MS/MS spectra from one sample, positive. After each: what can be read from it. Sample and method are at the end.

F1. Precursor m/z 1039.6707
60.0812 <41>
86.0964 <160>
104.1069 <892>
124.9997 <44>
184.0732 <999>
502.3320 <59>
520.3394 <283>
Tentative composition C52H101N2O14P2+. Class: Glycerophospholipids. Estimated probability 0.80. Retention 6.1 min.
Assigned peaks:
- 60.0812 C3H10N+
- 86.0964 C5H12N+
- 104.1069 C5H14NO+
- 124.9997 C2H6O4P+
- 184.0732 C5H15NO4P+
- 502.3320 C33H44NO3+

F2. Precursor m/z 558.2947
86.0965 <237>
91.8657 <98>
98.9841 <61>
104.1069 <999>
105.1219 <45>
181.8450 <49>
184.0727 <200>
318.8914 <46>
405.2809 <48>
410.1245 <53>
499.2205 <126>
Tentatively the lipid LPC 18:2 (C26H50NO7P, [M+K]+). Estimated probability 0.56. Retention 6.1 min.
Assigned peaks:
- 86.0965 C5H12N+
- 104.1069 C5H14NO+
- 499.2205 C23H41KO7P+ (loss of C3H9N)

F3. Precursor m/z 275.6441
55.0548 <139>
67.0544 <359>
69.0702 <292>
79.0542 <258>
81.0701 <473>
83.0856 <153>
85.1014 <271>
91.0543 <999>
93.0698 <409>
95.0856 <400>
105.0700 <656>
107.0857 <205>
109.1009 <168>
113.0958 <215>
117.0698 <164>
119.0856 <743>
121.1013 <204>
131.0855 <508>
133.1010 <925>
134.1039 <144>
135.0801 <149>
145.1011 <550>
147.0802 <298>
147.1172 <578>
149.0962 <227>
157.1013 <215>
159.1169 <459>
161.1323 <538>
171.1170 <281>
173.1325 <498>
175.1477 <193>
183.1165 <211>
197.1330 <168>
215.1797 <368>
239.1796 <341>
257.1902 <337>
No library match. No confident formula. Small ions: 69.0702 C5H9+, 67.0544 C5H7+. Retention 5.9 min.

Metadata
Source given for the study: environmental samples
Mass spectrometer: Q Exactive
Preparation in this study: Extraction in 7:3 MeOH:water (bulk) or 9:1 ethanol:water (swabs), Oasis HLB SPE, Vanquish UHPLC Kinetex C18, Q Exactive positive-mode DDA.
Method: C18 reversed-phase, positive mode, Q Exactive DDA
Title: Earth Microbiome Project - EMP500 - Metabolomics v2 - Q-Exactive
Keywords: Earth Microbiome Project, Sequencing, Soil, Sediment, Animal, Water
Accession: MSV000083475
